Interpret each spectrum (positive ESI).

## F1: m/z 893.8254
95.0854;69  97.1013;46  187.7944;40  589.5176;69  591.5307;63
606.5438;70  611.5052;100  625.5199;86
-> Ion formula probably C55H109N2O6+. This ion alone may not settle the call. It comes off at 21.1 min. Collision energy 30.

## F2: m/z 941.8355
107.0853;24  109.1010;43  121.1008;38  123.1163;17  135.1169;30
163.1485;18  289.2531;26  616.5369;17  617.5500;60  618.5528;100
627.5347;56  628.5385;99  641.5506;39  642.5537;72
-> Ion formula probably C60H110NO6+. The selected precursor is its M+1 isotope peak. Confidence 0.78. It comes off at 21.1 min. Collision energy 30.

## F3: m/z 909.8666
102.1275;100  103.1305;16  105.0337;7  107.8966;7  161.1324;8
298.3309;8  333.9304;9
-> Composition C57H114NO6+; not identified further. The selected precursor is its M+1 isotope peak. Confidence 0.98. It comes off at 21.1 min. Collision energy 30.

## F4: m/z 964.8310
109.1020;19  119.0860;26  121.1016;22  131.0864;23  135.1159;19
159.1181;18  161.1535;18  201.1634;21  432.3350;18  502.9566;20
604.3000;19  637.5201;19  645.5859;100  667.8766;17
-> Composition C60H111NNaO6+; not identified further. This ion alone may not settle the call. It comes off at 21.1 min. Collision energy 30.

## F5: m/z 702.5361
89.0595;84(C4H9O2+)  90.2228;16  100.1513;17  133.0856;100(C6H13O3+)  133.6558;15
177.1138;23(C11H15NO+•)  322.5345;16
-> Composition C35H76NO12+; not identified further. Likely class: Organooxygen compounds. Confidence 0.98. It comes off at 21.1 min. Collision energy 30.

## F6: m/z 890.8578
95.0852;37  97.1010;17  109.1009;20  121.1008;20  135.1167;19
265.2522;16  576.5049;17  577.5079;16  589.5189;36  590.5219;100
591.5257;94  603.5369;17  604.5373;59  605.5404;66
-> Small ions: 135.1167 C10H15+, 121.1008 C9H13+, 109.1009 C8H13+, 97.1010 C7H13+, 95.0852 C7H11+. Formula: undetermined. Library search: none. It comes off at 21.1 min. Collision energy 30.

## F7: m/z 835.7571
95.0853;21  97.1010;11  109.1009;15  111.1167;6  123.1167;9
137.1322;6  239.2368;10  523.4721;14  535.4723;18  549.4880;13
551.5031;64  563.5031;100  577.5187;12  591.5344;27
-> Ion formula probably C52H100NO6+. It comes off at 21.1 min. Collision energy 30.

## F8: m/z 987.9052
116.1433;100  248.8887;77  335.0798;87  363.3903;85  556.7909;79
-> Ion formula probably C62H119N2O6+. This ion alone may not settle the call. It comes off at 21.1 min. Collision energy 30.

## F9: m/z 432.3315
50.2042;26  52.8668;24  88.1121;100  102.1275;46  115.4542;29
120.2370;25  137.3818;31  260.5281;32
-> Ion formula probably C23H46NO6+. A better scan would help confirm this. Some main peaks are unassigned, so the spectrum may be mixed. It comes off at 21.1 min. Collision energy 30.

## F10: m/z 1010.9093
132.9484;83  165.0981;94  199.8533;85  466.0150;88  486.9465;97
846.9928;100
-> Ion formula probably C65H120NO6+. A better scan would help confirm this. Some main peaks are unassigned, so the spectrum may be mixed. It comes off at 21.1 min. Collision energy 30.

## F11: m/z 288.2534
88.0756;44(C4H10NO+)  106.0861;100(C4H12NO2+)  141.6797;10  227.2014;21
-> Lauryl diethanolamide, CCCCCCCCCCCC(=O)N(CCO)CCO or a close isomer (C16H33NO3, [M+H]+). Likely class: Fatty Acyls. Confidence 0.99. It comes off at 21.1 min. Collision energy 30.
Possible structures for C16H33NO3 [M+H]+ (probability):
  Lauryl diethanolamide, CCCCCCCCCCCC(=O)N(CCO)CCO, p=16%
  something else, p=84%

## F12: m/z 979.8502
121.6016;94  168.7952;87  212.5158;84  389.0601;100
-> Ion formula probably C63H112NO6+. The selected precursor is its M+1 isotope peak. It comes off at 21.1 min. Collision energy 30.

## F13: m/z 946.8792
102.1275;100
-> Ion formula probably C60H116NO6+. A better scan would help confirm this. Confidence 0.87. It comes off at 21.1 min. Collision energy 30.

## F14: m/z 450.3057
72.6909;26  88.1119;100(C5H14N+)  134.6454;35  228.0628;28(C10H12O6+•)
-> Ion formula probably C22H44NO8+. This ion alone may not settle the call. Confidence 0.70. It comes off at 21.1 min. Collision energy 30.

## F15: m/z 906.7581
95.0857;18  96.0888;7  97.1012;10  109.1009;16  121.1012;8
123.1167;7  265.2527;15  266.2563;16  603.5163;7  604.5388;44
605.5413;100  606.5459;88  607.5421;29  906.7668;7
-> Small ions: 123.1167 C9H15+, 121.1012 C9H13+, 109.1009 C8H13+, 97.1012 C7H13+, 95.0857 C7H11+. Formula: undetermined. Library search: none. It comes off at 21.1 min. Collision energy 30.

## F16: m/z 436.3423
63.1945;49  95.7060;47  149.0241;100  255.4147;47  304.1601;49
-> Composition C26H46NO4+; not identified further. A better scan would help confirm this. Some main peaks are unassigned, so the spectrum may be mixed. It comes off at 21.1 min. Collision energy 30.

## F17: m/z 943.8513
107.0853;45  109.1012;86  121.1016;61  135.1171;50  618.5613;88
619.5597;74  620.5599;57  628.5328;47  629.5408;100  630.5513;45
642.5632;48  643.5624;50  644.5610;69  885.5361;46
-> Composition C60H112NO6+; not identified further. The selected precursor is its M+1 isotope peak. It comes off at 21.1 min. Collision energy 30.

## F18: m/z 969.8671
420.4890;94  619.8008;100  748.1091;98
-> Ion formula probably C62H114NO6+. The selected precursor is its M+1 isotope peak. It comes off at 21.1 min. Collision energy 30.

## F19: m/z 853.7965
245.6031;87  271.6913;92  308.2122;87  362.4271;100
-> Composition C52H105N2O6+; not identified further. This ion alone may not settle the call. Some main peaks are unassigned, so the spectrum may be mixed. It comes off at 21.1 min. Collision energy 30.

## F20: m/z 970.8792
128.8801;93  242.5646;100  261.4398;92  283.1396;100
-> Ion formula probably C62H116NO6+. A better scan would help confirm this. Some main peaks are unassigned, so the spectrum may be mixed. It comes off at 21.1 min. Collision energy 30.

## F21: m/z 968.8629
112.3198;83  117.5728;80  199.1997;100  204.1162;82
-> Ion formula probably C62H114NO6+. A better scan would help confirm this. Some main peaks are unassigned, so the spectrum may be mixed. It comes off at 21.1 min. Collision energy 30.

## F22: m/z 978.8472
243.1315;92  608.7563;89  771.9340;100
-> Ion formula probably C61H113NNaO6+. This ion alone may not settle the call. Some main peaks are unassigned, so the spectrum may be mixed. It comes off at 21.1 min. Collision energy 30.

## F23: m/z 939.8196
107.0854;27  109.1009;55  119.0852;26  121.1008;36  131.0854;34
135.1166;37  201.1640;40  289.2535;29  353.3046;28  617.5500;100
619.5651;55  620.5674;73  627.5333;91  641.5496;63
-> Composition C60H108NO6+; not identified further. Likely class: Glycerolipids. The selected precursor is its M+1 isotope peak. Confidence 0.98. It comes off at 21.1 min. Collision energy 30.

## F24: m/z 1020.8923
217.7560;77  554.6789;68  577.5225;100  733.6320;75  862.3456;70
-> Ion formula probably C66H118NO6+. A better scan would help confirm this. Some main peaks are unassigned, so the spectrum may be mixed. It comes off at 21.1 min. Collision energy 30.

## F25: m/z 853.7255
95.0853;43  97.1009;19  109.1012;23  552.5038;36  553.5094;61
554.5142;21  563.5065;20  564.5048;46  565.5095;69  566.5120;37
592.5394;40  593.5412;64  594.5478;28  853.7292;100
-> Small ions: 109.1012 C8H13+, 97.1009 C7H13+, 95.0853 C7H11+. Formula: undetermined. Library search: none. The spectrum may be mixed. It comes off at 21.1 min. Collision energy 30.

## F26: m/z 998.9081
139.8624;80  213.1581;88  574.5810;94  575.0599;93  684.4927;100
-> Ion formula probably C64H120NO6+. A better scan would help confirm this. Some main peaks are unassigned, so the spectrum may be mixed. It comes off at 21.1 min. Collision energy 30.

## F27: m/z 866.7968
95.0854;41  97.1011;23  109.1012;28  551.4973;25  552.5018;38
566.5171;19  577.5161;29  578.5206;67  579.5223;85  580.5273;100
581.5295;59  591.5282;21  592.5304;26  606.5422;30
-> Ion formula probably C54H106NO6+. The selected precursor is its M+2 isotope peak. It comes off at 21.1 min. Collision energy 30.

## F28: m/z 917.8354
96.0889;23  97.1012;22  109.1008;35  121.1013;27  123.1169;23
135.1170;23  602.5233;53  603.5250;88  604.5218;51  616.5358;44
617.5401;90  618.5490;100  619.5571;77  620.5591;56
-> Composition C58H110NO6+; not identified further. The selected precursor is its M+1 isotope peak. It comes off at 21.1 min. Collision energy 30.

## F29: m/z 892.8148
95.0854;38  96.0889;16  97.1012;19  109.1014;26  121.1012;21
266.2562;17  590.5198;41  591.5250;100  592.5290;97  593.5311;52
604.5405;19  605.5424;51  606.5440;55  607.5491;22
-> Small ions: 121.1012 C9H13+, 109.1014 C8H13+, 97.1012 C7H13+, 95.0854 C7H11+. Formula: undetermined. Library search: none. It comes off at 21.1 min. Collision energy 30.

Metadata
Organism: Caenorhabditis elegans
Acquired on: Thermo Orbitrap ID-X Tribrid
Run details: material: whole worms (day 1 adults); genotype: osm-8(dr170) ptr-23(dr180) double mutant; time: day 1 adult; method: positive mode lipidomics, C18; medium: NGM plates with OP50, 51 mM NaCl; chromatography: Reversed phase; Thermo Accucore Vanquish C18+ UHPLC (100 x 2.1mm, 1.5um)
Study: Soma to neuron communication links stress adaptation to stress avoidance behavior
